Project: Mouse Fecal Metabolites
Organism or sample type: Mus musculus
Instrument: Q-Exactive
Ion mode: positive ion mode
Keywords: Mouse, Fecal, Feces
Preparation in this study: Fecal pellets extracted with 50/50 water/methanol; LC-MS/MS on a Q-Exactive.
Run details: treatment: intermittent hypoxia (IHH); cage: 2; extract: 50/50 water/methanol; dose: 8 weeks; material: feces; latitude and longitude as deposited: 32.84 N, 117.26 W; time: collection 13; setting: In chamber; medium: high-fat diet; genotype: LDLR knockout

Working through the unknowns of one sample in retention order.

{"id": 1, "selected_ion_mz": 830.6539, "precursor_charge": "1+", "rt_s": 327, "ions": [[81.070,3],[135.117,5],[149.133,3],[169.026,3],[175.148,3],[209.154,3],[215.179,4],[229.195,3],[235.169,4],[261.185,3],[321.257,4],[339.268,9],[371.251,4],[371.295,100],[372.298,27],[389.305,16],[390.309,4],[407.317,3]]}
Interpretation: Tentative composition C50H88NO8+.
Assigned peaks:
- m/z 389.305 C25H41O3+
- m/z 371.295 C25H39O2+
- m/z 339.268 C24H35O+
- m/z 235.169 C15H23O2+
- m/z 215.179 C16H23+
- m/z 135.117 C10H15+

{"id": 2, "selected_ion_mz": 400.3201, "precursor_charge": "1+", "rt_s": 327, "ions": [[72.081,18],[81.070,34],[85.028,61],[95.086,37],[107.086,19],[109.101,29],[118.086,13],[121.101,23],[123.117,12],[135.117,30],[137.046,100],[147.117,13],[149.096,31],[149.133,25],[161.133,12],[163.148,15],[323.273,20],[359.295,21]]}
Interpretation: Tentative composition C26H42NO2+.
Assigned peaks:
- m/z 359.295 C24H39O2+
- m/z 323.273 C24H35+
- m/z 163.148 C12H19+
- m/z 161.133 C12H17+
- m/z 149.133 C11H17+
- m/z 149.096 C10H13O+
- m/z 147.117 C11H15+
- m/z 135.117 C10H15+
- m/z 123.117 C9H15+
- m/z 121.101 C9H13+
- m/z 118.086 C5H12NO2+
- m/z 109.101 C8H13+
- m/z 107.086 C8H11+
- m/z 95.086 C7H11+
- m/z 85.028 C4H5O2+
- m/z 81.070 C6H9+
- m/z 72.081 C4H10N+

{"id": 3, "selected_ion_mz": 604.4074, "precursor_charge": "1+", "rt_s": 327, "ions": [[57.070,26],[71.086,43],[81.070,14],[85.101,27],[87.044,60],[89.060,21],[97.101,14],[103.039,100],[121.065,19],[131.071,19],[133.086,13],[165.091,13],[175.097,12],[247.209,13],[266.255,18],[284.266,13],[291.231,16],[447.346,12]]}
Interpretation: Tentatively CCCCCCCCCc1ccc(OCCOCCOCCOCCOCCOCCOCCOCC(=O)O)cc1 (C31H54O10, [M+NH4]+).
Ranked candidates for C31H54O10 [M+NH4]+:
- 70% CCCCCCCCCc1ccc(OCCOCCOCCOCCOCCOCCOCCOCC(=O)O)cc1
- 5% CCC(C)CCC(CC)c1ccc(OCCOCCOCCOCCOCCOCCOCCOCC(=O)O)cc1
- 25% other
Assigned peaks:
- m/z 447.346 C28H47O4+
- m/z 291.231 C19H31O2+
- m/z 175.097 C8H15O4+
- m/z 165.091 C10H13O2+
- m/z 133.086 C6H13O3+
- m/z 131.071 C6H11O3+
- m/z 121.065 C8H9O+
- m/z 103.039 C4H7O3+
- m/z 97.101 C7H13+
- m/z 89.060 C4H9O2+
- m/z 87.044 C4H7O2+
- m/z 85.101 C6H13+
- m/z 81.070 C6H9+
- m/z 71.086 C5H11+
- m/z 57.070 C4H9+

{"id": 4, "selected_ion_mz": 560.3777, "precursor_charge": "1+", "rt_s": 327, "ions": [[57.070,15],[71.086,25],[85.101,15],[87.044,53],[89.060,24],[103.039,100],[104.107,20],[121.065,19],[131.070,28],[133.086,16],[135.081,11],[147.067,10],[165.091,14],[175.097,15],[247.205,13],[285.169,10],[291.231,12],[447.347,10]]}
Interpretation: [M+NH4]+ of C29H50O9; a weak lead is CCCCCCCCCc1ccc(OCCOCCOCCOCCOCCOCCOCC(=O)O)cc1 or something close to it.
Ranked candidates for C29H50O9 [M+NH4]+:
- 36% CCCCCCCCCc1ccc(OCCOCCOCCOCCOCCOCCOCC(=O)O)cc1
- 8% CCC(C)CCC(CC)c1ccc(OCCOCCOCCOCCOCCOCCOCC(=O)O)cc1
- 56% other
Assigned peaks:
- m/z 447.347 C28H47O4+
- m/z 291.231 C19H31O2+
- m/z 285.169 C15H25O5+
- m/z 247.205 C17H27O+
- m/z 175.097 C8H15O4+
- m/z 165.091 C10H13O2+
- m/z 135.081 C9H11O+
- m/z 133.086 C6H13O3+
- m/z 131.070 C6H11O3+
- m/z 121.065 C8H9O+
- m/z 103.039 C4H7O3+
- m/z 89.060 C4H9O2+
- m/z 87.044 C4H7O2+
- m/z 85.101 C6H13+
- m/z 71.086 C5H11+
- m/z 57.070 C4H9+

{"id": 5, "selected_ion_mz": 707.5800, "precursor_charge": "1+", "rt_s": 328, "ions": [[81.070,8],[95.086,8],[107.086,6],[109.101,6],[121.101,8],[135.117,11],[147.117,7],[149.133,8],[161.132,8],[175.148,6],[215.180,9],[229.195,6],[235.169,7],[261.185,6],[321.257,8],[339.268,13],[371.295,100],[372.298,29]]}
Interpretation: Tentative formulas, best first: C43H79O7+, score 0.59; C38H79N2O9+, score 0.09. Top candidate: [M+H]+ of C43H78O7. If C43H79O7+: main product ions: 371.295 C25H39O2+, 339.268 C24H35O+, 321.257 C24H33+, 261.185 C17H25O2+, 235.169 C15H23O2+, 229.195 C17H25+, 215.180 C16H23+, 175.148 C13H19+, 161.132 C12H17+, 149.133 C11H17+, 147.117 C11H15+, 135.117 C10H15+, 121.101 C9H13+, 109.101 C8H13+, 107.086 C8H11+, 95.086 C7H11+, 81.070 C6H9+. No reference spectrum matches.

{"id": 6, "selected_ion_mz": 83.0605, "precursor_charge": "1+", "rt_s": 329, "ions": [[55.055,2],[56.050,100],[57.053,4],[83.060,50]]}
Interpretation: Ion C4H7N2+, likely [M+H]+ of C4H6N2; structure open.
Ranked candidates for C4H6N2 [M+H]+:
- 15% Fomepizole, Cc1cn[nH]c1
- 8% 4-methylimidazole, Cc1cnc[nH]1
- 8% 1-Methylimidazole, Cn1ccnc1
- 4% 2-Methylimidazole, Cc1ncc[nH]1
- 65% other
Assigned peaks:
- m/z 83.060 C4H7N2+ (precursor)
- m/z 56.050 C3H6N+

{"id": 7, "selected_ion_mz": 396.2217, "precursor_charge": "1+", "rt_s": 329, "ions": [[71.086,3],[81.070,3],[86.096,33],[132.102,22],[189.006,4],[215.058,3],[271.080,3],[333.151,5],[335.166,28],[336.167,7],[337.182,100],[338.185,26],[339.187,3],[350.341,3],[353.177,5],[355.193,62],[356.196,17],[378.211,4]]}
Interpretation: Low-mass fragments fit 86.096 C5H12N+. Commonly read as 86.096 (leucine or isoleucine immonium), though other structures fit. Tentative formulas, best first: C21H34NO4S+, score 0.27. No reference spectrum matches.

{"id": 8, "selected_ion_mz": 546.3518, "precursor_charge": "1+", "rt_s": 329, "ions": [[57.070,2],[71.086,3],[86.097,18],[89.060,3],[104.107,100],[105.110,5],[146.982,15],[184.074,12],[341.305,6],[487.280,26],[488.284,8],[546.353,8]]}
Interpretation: Ion C26H54NNaO7P+, likely [M+Na]+ of C26H54NO7P; structure open.
Assigned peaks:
- m/z 546.353 C26H54NNaO7P+ (precursor)
- m/z 487.280 C23H45NaO7P+
- m/z 341.305 C21H41O3+
- m/z 146.982 C2H5NaO4P+
- m/z 104.107 C5H14NO+
- m/z 86.097 C5H12N+

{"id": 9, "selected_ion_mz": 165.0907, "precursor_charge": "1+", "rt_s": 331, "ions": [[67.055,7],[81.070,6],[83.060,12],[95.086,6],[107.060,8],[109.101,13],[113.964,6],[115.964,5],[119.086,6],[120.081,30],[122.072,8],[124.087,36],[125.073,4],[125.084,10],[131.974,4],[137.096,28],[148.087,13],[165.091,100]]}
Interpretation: Mass differences fit CO to 137.096, CH2O2 to 119.086. Low-mass fragments fit 120.081 C8H10N+, 119.086 C9H11+, 109.101 C8H13+, 107.060 C6H7N2+, 95.086 C7H11+, 81.070 C6H9+, 67.055 C5H7+. Commonly read as 120.081 (phenylalanine immonium), though other structures fit. No formula scored well. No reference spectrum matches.

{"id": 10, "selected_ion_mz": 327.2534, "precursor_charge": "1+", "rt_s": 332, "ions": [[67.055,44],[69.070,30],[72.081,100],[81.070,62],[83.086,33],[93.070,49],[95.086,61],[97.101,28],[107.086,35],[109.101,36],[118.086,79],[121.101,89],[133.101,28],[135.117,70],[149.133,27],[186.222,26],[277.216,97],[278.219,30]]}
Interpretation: Composition C19H35O4+; not identified further.
Assigned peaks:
- m/z 277.216 C18H29O2+
- m/z 149.133 C11H17+
- m/z 135.117 C10H15+
- m/z 133.101 C10H13+
- m/z 121.101 C9H13+
- m/z 109.101 C8H13+
- m/z 107.086 C8H11+
- m/z 97.101 C7H13+
- m/z 95.086 C7H11+
- m/z 93.070 C7H9+
- m/z 83.086 C6H11+
- m/z 81.070 C6H9+
- m/z 69.070 C5H9+
- m/z 67.055 C5H7+

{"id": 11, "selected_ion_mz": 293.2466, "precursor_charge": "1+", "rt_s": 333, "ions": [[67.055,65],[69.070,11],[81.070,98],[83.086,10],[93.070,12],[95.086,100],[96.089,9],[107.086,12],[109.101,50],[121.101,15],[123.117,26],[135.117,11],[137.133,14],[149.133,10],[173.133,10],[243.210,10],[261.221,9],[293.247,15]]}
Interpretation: Tentatively the lipid FA 18:3 methyl ester (C19H32O2, [M+H]+).
Assigned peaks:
- m/z 293.247 C19H33O2+ (precursor)
- m/z 261.221 C18H29O+
- m/z 243.210 C18H27+
- m/z 149.133 C11H17+
- m/z 137.133 C10H17+
- m/z 135.117 C10H15+
- m/z 123.117 C9H15+
- m/z 121.101 C9H13+
- m/z 109.101 C8H13+
- m/z 107.086 C8H11+
- m/z 95.086 C7H11+
- m/z 93.070 C7H9+
- m/z 83.086 C6H11+
- m/z 81.070 C6H9+
- m/z 69.070 C5H9+
- m/z 67.055 C5H7+

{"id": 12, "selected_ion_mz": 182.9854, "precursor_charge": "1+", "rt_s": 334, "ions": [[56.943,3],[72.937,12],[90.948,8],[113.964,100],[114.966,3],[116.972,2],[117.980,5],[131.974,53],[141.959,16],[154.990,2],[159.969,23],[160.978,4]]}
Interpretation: Reads as inorganic or metal-containing ion.

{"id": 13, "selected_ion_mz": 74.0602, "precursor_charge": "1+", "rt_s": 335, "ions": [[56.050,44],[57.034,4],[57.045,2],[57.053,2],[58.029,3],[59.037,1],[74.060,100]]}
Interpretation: Ion C3H8NO+, likely [M+H]+ of C3H7NO; structure open.
Ranked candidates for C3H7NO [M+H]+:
- 42% Aminoacetone, CC(=O)CN
- 6% Acetone oxime, CC(C)=NO
- 3% N-Methylacetamide, CNC(C)=O
- 3% 3-Aminopropanal, NCCC=O
- 46% other
Assigned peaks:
- m/z 74.060 C3H8NO+ (precursor)
- m/z 58.029 C2H4NO+
- m/z 57.034 C3H5O+
- m/z 56.050 C3H6N+

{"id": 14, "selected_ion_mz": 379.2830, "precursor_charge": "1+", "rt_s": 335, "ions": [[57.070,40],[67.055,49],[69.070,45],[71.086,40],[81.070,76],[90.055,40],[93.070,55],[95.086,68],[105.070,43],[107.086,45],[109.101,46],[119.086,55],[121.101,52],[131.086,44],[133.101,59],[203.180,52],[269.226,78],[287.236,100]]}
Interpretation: Low-mass fragments fit 133.101 C10H13+, 131.086 C10H11+, 121.101 C9H13+, 119.086 C9H11+, 109.101 C8H13+, 107.086 C8H11+, 105.070 C8H9+, 95.086 C7H11+, 93.070 C7H9+, 90.055 C3H8NO2+, 81.070 C6H9+, 71.086 C5H11+, 69.070 C5H9+, 67.055 C5H7+, 57.070 C4H9+. No formula scored well. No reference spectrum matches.

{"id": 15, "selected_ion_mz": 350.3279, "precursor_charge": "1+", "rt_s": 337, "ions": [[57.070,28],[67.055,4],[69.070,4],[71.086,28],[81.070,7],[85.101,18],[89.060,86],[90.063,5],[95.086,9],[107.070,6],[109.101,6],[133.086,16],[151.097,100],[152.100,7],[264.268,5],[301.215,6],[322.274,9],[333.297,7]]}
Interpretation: [M+NH4]+ of C19H40O4; a weak lead is 2-[2-(2-tridecoxyethoxy)ethoxy]ethanol, CCCCCCCCCCCCCOCCOCCOCCO or something close to it.
Ranked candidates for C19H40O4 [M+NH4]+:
- 56% 2-[2-(2-tridecoxyethoxy)ethoxy]ethanol, CCCCCCCCCCCCCOCCOCCOCCO
- 7% 2-[2-[2-(11-methyldodecoxy)ethoxy]ethoxy]ethanol, CC(C)CCCCCCCCCCOCCOCCOCCO
- 37% other
Assigned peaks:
- m/z 264.268 C18H34N+
- m/z 151.097 C6H15O4+
- m/z 109.101 C8H13+
- m/z 107.070 C4H11O3+
- m/z 95.086 C7H11+
- m/z 85.101 C6H13+
- m/z 81.070 C6H9+
- m/z 71.086 C5H11+
- m/z 67.055 C5H7+
- m/z 57.070 C4H9+

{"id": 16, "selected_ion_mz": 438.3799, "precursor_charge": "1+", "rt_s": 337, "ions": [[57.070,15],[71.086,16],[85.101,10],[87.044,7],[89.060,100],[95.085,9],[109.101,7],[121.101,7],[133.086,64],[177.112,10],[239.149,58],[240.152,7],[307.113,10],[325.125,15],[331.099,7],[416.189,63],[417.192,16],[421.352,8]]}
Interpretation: Ion C23H52NO6+, likely [M+NH4]+ of C23H48O6; structure open. Likely class: Organooxygen compounds. This scan alone may not settle the call.
Ranked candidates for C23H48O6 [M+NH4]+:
- 30% 2-[2-[2-[2-(2-tridecoxyethoxy)ethoxy]ethoxy]ethoxy]ethanol, CCCCCCCCCCCCCOCCOCCOCCOCCOCCO
- 70% other
Assigned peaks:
- m/z 421.352 C23H49O6+
- m/z 239.149 C10H23O6+
- m/z 121.101 C9H13+
- m/z 109.101 C8H13+
- m/z 95.085 C7H11+
- m/z 87.044 C4H7O2+
- m/z 85.101 C6H13+
- m/z 71.086 C5H11+
- m/z 57.070 C4H9+

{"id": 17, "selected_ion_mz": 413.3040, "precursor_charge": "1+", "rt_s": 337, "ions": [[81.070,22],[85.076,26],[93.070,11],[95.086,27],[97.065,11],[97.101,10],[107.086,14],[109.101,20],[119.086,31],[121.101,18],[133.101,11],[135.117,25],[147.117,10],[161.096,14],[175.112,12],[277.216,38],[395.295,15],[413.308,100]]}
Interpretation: Mass differences fit H2O to 395.295. Low-mass fragments fit 147.117 C11H15+, 135.117 C10H15+, 133.101 C10H13+, 121.101 C9H13+, 119.086 C9H11+, 109.101 C8H13+, 107.086 C8H11+, 97.101 C7H13+, 95.086 C7H11+, 93.070 C7H9+, 85.076 C4H9N2+, 81.070 C6H9+. No formula scored well. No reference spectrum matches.

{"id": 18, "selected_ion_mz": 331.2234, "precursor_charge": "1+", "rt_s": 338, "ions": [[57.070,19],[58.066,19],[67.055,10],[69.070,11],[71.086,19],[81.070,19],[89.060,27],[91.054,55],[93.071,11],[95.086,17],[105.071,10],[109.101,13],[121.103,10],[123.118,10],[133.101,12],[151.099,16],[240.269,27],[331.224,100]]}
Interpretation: Tentative composition C19H32NaO3+.
Ranked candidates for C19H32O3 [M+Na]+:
- 17% C=C1CCC2C(C)(C(=O)O)CCCC2(C)C1CCC(C)CO
- 83% other
Assigned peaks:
- m/z 331.224 C19H32NaO3+ (precursor)
- m/z 133.101 C10H13+
- m/z 109.101 C8H13+
- m/z 105.071 C8H9+
- m/z 95.086 C7H11+
- m/z 93.071 C7H9+
- m/z 91.054 C7H7+
- m/z 81.070 C6H9+
- m/z 71.086 C5H11+
- m/z 69.070 C5H9+
- m/z 67.055 C5H7+
- m/z 57.070 C4H9+

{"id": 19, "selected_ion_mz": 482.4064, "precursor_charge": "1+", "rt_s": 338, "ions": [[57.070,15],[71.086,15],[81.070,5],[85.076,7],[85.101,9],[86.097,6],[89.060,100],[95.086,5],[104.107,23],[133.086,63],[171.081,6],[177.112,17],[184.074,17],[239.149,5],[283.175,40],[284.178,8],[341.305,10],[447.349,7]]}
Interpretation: Tentative composition C25H56NO7+.
Assigned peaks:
- m/z 283.175 C12H27O7+
- m/z 239.149 C10H23O6+
- m/z 95.086 C7H11+
- m/z 85.101 C6H13+
- m/z 81.070 C6H9+
- m/z 71.086 C5H11+
- m/z 57.070 C4H9+

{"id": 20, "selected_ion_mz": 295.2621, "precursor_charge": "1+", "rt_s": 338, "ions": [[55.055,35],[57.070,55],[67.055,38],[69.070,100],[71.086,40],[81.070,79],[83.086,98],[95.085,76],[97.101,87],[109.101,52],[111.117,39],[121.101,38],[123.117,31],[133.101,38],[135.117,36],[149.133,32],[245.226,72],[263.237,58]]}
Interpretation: Tentatively the lipid FA 18:1;O methyl ester (C19H36O3, [M+H-H2O]+).
Assigned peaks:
- m/z 263.237 C18H31O+
- m/z 245.226 C18H29+
- m/z 149.133 C11H17+
- m/z 135.117 C10H15+
- m/z 133.101 C10H13+
- m/z 123.117 C9H15+
- m/z 121.101 C9H13+
- m/z 111.117 C8H15+
- m/z 109.101 C8H13+
- m/z 97.101 C7H13+
- m/z 95.085 C7H11+
- m/z 83.086 C6H11+
- m/z 81.070 C6H9+
- m/z 71.086 C5H11+
- m/z 69.070 C5H9+
- m/z 67.055 C5H7+
- m/z 57.070 C4H9+
- m/z 55.055 C4H7+

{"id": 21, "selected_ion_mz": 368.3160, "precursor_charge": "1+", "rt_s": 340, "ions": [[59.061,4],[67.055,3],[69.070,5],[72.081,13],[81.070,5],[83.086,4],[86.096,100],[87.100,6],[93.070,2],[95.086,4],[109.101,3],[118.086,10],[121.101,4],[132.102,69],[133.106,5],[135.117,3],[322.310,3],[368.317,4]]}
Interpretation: Tentatively the lipid FA 16:1 amide of leucine (C22H41NO3, [M+H]+).
Assigned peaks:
- m/z 368.317 C22H42NO3+ (precursor)
- m/z 132.102 C6H14NO2+
- m/z 118.086 C5H12NO2+
- m/z 95.086 C7H11+
- m/z 86.096 C5H12N+
- m/z 81.070 C6H9+
- m/z 72.081 C4H10N+
- m/z 69.070 C5H9+

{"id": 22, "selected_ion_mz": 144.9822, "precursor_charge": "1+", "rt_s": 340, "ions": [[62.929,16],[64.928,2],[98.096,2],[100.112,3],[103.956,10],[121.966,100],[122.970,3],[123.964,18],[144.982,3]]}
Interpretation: Reads as inorganic or metal-containing ion.

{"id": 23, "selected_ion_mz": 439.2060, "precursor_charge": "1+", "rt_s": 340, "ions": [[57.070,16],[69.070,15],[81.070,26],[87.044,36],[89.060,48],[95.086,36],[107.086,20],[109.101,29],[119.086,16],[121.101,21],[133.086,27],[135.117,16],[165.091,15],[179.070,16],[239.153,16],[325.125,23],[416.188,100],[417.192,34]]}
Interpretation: Low-mass fragments fit 135.117 C10H15+, 121.101 C9H13+, 119.086 C9H11+, 109.101 C8H13+, 107.086 C8H11+, 95.086 C7H11+, 89.060 C4H9O2+, 87.044 C4H7O2+, 81.070 C6H9+, 69.070 C5H9+, 57.070 C4H9+. Commonly read as 89.060 (polyethylene glycol unit), though other structures fit. No formula scored well. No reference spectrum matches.

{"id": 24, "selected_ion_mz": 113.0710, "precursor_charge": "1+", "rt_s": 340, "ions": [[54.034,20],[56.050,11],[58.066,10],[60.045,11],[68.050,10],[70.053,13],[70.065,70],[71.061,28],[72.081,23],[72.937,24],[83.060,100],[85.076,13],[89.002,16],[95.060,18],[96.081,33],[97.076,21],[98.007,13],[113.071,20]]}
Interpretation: Ion C5H9N2O+, likely [M+H]+ of C5H8N2O; structure open.
Assigned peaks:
- m/z 113.071 C5H9N2O+ (precursor)
- m/z 95.060 C5H7N2+
- m/z 85.076 C4H9N2+
- m/z 83.060 C4H7N2+
- m/z 71.061 C3H7N2+
- m/z 70.065 C4H8N+
- m/z 68.050 C4H6N+
- m/z 60.045 C2H6NO+
- m/z 58.066 C3H8N+
- m/z 56.050 C3H6N+
- m/z 54.034 C3H4N+

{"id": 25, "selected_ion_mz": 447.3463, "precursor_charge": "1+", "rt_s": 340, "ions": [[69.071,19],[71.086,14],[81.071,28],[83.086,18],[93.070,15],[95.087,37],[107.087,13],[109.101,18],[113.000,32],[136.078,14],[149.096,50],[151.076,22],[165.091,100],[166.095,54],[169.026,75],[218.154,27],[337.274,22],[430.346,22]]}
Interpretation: Tentative composition C28H47O4+. This scan alone may not settle the call.
Assigned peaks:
- m/z 430.346 C28H46O3+•
- m/z 337.274 C21H37O3+
- m/z 165.091 C10H13O2+
- m/z 151.076 C9H11O2+
- m/z 149.096 C10H13O+
- m/z 109.101 C8H13+
- m/z 95.087 C7H11+
- m/z 93.070 C7H9+
- m/z 83.086 C6H11+
- m/z 81.071 C6H9+
- m/z 71.086 C5H11+
- m/z 69.071 C5H9+
